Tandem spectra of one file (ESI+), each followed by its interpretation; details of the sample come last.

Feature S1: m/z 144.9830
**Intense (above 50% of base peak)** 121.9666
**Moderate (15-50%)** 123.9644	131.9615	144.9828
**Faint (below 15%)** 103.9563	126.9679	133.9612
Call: Reads as inorganic or metal-containing ion. Confidence 0.80. It comes off at 9.7 min.

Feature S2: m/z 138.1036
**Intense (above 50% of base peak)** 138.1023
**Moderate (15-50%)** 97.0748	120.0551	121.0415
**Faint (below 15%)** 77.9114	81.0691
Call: Tentative composition C7H12N3+. This scan alone may not settle the call. It comes off at 9.8 min.

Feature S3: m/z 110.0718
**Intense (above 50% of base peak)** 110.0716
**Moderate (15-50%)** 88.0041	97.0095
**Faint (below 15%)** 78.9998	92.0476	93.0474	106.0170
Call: Ion formula C5H8N3+; adduct and structure open. This scan alone may not settle the call. It comes off at 9.8 min.

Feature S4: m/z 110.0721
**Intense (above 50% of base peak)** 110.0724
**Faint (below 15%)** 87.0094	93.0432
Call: Ion formula C5H8N3+; adduct and structure open. This scan alone may not settle the call. It comes off at 9.9 min.

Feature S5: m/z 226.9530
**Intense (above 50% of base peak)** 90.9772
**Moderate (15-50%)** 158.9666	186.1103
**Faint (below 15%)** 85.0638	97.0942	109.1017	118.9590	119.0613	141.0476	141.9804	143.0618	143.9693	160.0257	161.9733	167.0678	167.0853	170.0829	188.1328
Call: Likely salt cluster ion: C3HO4F3Na3+. This scan alone may not settle the call. Confidence 0.95. It comes off at 9.9 min.

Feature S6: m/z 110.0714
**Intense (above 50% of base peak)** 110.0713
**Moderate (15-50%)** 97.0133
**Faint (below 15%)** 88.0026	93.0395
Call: Tentative composition C5H8N3+. It comes off at 9.9 min.

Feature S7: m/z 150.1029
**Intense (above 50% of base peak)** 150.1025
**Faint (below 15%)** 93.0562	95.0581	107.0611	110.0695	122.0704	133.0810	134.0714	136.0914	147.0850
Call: Tentative composition C8H12N3+. It comes off at 9.9 min.

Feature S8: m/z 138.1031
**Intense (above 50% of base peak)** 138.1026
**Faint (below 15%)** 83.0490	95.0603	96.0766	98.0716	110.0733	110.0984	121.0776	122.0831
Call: C7H12N3+; most likely C7H11N3 as [M+H]+. No structure assigned. It comes off at 9.9 min.

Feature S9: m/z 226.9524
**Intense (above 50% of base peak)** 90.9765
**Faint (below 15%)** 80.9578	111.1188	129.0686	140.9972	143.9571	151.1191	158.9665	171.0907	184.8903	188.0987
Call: Likely salt cluster ion: C3HO4F3Na3+. Confidence 0.97. It comes off at 9.9 min.

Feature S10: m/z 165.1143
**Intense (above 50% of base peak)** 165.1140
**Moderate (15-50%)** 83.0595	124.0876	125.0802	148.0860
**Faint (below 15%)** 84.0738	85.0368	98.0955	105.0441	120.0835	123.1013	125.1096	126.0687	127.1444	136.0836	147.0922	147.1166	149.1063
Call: Tentative composition C8H13N4+. This scan alone may not settle the call. Confidence 0.77. It comes off at 9.9 min.
Peak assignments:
83.0595 C4H7N2+ loss of C4H6N2
98.0955 C6H12N+ loss of C2HN3
105.0441 C6H5N2+ loss of C2H8N2
124.0876 C6H10N3+ loss of C2H3N
148.0860 C8H10N3+ loss of NH3
165.1140 C8H13N4+ (precursor)

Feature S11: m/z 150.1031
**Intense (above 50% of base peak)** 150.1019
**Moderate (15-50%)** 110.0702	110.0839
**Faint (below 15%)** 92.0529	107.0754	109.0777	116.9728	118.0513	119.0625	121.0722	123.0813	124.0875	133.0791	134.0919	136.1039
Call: Ion formula C8H12N3+; adduct and structure open. This scan alone may not settle the call. It comes off at 10.0 min.

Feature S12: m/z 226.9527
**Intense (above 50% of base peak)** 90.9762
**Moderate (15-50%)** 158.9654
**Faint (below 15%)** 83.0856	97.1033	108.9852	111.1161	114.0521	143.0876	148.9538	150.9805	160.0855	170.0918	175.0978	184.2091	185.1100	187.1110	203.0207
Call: Likely salt cluster ion: C3H3O6Na4+. Confidence 0.97. It comes off at 10.0 min.

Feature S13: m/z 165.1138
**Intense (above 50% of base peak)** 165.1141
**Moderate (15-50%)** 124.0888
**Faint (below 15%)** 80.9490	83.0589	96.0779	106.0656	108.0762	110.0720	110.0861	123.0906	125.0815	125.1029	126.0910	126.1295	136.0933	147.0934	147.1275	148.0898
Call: Ion formula C8H13N4+; adduct and structure open. This scan alone may not settle the call. It comes off at 10.0 min.

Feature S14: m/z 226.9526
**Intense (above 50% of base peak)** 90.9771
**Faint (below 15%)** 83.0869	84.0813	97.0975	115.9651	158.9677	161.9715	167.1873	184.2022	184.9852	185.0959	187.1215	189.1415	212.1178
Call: Likely salt cluster ion: C3H3O6Na4+. Confidence 0.97. It comes off at 10.0 min.

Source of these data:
Mass spectrometer: maXis
Study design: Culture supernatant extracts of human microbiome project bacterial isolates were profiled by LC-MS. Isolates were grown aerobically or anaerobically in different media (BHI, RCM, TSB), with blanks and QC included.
Run type: blank
Method: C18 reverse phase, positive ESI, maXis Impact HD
Data set: HMP cultures full set
Keywords: bacteria, cultures, gut
